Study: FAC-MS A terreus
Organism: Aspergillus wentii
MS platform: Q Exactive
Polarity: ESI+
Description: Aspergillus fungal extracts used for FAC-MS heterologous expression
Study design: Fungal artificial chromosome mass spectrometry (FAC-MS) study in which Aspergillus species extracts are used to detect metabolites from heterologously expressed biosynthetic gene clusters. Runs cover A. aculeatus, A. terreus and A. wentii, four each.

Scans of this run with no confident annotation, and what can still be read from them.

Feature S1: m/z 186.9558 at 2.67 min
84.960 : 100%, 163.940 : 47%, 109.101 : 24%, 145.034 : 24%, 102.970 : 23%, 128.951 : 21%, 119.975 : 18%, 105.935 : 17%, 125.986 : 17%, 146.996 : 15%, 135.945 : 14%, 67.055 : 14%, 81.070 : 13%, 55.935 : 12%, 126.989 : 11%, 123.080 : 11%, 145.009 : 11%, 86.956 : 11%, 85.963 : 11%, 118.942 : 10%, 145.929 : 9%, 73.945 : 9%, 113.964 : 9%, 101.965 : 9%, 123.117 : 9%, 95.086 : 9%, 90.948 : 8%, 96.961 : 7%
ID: Unassigned.

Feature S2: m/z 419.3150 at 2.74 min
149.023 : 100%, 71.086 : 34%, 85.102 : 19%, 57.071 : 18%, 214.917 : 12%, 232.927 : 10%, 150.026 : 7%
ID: Small ions: 149.023 C8H5O3+, 85.102 C6H13+. Commonly read as 149.023 (phthalate), though other structures fit.

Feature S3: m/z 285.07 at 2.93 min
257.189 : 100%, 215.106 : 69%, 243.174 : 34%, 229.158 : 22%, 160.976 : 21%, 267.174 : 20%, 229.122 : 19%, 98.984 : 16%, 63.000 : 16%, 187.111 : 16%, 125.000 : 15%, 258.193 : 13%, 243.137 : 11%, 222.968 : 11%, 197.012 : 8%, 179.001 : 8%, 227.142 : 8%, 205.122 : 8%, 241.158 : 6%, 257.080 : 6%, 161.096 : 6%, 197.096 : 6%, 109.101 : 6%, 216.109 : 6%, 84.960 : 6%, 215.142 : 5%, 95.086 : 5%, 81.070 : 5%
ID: Unassigned.

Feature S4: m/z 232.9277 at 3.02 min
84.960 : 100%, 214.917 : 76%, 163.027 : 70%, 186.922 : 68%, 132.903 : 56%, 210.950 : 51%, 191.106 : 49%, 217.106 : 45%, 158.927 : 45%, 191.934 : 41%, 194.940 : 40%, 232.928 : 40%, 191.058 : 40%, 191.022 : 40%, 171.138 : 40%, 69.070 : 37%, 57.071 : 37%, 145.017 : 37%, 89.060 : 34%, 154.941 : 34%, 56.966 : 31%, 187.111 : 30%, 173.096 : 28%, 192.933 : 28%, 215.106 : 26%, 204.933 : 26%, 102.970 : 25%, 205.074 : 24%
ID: No confident match or formula.

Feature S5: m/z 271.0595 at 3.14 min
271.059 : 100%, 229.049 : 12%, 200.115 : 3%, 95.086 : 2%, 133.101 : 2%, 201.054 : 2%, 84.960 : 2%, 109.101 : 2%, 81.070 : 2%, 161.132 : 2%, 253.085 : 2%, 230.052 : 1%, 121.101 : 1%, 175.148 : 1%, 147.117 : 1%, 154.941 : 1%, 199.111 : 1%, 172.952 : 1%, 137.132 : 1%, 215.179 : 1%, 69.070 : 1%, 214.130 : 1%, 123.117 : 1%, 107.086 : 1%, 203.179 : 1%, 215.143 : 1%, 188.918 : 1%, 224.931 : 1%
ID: Not annotated.

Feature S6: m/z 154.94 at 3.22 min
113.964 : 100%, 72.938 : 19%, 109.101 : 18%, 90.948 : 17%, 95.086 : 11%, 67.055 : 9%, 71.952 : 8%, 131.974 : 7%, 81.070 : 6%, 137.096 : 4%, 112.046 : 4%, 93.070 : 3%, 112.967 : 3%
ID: Not annotated.

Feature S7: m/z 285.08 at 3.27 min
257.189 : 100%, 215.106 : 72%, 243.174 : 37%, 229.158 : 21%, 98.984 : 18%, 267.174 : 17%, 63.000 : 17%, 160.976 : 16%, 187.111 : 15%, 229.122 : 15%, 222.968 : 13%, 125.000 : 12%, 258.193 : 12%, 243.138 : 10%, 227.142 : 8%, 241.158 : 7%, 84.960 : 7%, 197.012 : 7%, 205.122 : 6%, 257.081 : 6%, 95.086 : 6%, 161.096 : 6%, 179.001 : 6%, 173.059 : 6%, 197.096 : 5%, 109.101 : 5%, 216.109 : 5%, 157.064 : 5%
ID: Small ions: 109.101 C8H13+, 95.086 C7H11+.

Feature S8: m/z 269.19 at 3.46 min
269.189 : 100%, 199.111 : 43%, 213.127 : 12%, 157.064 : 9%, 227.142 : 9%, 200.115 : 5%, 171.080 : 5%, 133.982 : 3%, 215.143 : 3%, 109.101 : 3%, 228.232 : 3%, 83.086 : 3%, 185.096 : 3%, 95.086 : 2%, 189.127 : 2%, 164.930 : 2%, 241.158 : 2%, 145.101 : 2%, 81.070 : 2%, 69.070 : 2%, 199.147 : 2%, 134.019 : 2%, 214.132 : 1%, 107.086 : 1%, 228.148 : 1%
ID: Small ions: 109.101 C8H13+, 95.086 C7H11+.

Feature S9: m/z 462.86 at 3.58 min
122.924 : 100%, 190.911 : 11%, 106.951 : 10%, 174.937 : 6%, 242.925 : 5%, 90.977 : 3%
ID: Likely inorganic or metal-containing ion.

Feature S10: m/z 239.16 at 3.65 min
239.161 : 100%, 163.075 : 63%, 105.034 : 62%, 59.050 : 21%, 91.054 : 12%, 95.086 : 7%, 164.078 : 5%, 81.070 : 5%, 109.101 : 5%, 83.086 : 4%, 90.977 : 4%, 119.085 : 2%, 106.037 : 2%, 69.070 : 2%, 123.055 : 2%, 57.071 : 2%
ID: Small ions: 81.070 C6H9+.

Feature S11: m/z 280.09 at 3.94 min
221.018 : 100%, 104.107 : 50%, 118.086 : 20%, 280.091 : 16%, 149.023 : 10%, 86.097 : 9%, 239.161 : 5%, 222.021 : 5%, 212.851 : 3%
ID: Small ions: 118.086 C5H12NO2+.

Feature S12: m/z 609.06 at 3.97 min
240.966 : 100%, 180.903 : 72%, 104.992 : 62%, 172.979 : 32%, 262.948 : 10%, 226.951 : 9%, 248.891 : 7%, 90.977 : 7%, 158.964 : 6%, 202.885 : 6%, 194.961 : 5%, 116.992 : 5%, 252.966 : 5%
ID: Likely inorganic or metal-containing ion.

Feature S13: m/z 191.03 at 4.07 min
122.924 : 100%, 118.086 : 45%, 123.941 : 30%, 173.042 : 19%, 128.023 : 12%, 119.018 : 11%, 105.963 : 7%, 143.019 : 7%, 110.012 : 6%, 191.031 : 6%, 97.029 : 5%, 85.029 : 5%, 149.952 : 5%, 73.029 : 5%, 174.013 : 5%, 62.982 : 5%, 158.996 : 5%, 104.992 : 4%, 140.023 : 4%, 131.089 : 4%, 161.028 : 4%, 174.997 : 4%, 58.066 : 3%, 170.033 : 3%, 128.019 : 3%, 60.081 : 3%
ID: Small ions: 97.029 C5H5O2+, 85.029 C4H5O2+.

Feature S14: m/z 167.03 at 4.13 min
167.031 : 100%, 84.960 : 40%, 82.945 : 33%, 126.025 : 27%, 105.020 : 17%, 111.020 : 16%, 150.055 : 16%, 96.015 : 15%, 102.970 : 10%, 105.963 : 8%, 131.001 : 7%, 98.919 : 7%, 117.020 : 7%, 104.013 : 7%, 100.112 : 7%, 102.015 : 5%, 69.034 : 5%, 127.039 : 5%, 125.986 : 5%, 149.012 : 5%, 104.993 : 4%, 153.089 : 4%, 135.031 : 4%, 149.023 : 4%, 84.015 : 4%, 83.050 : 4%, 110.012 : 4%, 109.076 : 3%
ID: Small ions: 127.039 C6H7O3+.

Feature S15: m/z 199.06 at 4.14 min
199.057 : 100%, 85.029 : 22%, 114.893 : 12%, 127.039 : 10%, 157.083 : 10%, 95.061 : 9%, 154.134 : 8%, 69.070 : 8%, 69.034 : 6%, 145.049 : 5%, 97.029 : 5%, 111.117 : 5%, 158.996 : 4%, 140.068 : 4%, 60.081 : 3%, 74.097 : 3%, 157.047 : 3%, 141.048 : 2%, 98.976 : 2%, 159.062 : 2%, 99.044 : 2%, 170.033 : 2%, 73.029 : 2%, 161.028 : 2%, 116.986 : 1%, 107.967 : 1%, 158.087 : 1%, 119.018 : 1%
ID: Small ions: 145.049 C6H9O4+, 127.039 C6H7O3+, 99.044 C5H7O2+, 97.029 C5H5O2+, 95.061 C5H7N2+.
